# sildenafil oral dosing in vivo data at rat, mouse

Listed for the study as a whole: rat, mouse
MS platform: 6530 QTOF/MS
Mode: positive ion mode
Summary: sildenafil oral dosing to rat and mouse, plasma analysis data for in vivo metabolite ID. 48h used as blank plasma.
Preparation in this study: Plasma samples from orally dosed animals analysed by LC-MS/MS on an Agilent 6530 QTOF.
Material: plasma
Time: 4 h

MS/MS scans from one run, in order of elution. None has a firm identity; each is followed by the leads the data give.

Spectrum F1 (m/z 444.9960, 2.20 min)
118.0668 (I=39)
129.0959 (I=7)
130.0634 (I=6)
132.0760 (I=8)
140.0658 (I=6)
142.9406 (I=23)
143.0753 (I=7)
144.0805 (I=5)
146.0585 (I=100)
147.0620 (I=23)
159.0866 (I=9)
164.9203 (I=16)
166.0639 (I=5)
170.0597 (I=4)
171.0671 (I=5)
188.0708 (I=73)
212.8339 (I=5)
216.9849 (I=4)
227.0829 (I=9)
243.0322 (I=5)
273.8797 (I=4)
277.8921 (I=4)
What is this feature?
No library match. Formula: undetermined. Small ions: 171.0671 C9H7N4+, 144.0805 C10H10N+.

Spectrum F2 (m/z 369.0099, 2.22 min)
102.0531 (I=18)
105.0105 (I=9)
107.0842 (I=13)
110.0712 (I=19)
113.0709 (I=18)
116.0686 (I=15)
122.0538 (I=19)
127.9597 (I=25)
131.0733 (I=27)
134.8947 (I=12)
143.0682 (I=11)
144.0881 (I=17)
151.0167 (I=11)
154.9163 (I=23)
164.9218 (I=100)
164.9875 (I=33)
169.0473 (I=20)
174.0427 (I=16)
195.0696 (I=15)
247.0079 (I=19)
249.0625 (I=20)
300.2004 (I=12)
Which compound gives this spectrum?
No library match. Formula: undetermined. Small ions: 113.0709 C5H9N2O+, 110.0712 C5H8N3+. Possible markers: 110.0712 (histidine immonium).

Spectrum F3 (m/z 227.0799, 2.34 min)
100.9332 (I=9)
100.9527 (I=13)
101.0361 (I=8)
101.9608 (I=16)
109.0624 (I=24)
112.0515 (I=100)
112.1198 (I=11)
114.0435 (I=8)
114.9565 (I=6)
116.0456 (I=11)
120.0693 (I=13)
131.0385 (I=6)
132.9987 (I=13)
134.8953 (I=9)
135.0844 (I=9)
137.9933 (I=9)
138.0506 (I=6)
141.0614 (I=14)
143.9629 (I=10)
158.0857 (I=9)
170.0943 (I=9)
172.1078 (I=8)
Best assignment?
Ion formula probably C11H12N2NaO2+. Another ion of the same compound would help confirm this.

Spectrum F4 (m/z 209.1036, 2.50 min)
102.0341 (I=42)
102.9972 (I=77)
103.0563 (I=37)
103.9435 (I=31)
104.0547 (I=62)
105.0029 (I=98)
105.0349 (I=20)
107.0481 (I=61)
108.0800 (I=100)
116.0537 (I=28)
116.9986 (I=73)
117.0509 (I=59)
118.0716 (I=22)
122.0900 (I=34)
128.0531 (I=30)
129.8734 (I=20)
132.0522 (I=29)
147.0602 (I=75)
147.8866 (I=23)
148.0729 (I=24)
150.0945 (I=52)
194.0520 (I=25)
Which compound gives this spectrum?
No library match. Formula: undetermined. Small ions: 102.0341 C7H4N+.

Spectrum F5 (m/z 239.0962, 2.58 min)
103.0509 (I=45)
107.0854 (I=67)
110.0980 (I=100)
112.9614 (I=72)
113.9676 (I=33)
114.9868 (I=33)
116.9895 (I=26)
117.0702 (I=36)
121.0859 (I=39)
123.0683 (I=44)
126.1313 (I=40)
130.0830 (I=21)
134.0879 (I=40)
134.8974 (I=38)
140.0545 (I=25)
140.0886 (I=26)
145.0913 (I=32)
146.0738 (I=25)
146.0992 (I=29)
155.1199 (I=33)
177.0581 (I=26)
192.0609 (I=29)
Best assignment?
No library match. Formula: undetermined. Small ions: 121.0859 C5H13O3+, 117.0702 C9H9+, 107.0854 C8H11+.

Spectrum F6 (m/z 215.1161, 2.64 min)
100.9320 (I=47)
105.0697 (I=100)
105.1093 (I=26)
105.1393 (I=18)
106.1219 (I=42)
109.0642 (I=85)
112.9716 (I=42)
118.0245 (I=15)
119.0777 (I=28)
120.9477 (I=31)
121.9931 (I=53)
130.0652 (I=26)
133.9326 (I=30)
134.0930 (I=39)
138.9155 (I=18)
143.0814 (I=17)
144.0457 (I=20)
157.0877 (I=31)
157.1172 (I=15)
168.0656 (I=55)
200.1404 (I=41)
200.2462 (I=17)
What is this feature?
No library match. Formula: undetermined. Small ions: 130.0652 C9H8N+, 105.0697 C8H9+. Possible markers: 130.0652 (indole methylene).

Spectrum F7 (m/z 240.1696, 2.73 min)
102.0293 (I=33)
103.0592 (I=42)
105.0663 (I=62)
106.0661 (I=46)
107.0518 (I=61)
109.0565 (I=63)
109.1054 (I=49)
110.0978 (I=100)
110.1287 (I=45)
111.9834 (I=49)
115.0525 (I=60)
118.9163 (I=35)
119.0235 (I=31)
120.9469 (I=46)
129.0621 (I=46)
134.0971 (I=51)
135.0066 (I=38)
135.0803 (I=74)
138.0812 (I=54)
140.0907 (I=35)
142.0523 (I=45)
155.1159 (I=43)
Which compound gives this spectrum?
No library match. Formula: undetermined. Small ions: 135.0803 C9H11O+, 105.0663 C3H9N2O2+.

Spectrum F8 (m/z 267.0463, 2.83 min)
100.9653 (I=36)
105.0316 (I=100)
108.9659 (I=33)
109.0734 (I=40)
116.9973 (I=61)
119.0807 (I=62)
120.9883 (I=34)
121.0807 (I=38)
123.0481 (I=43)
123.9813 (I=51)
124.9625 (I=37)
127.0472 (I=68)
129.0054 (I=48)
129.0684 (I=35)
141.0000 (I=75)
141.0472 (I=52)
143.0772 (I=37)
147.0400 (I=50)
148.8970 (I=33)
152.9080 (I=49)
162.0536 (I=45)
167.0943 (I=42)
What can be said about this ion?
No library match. Formula: undetermined. Losses from the precursor: C6H10O4 to 120.9883.
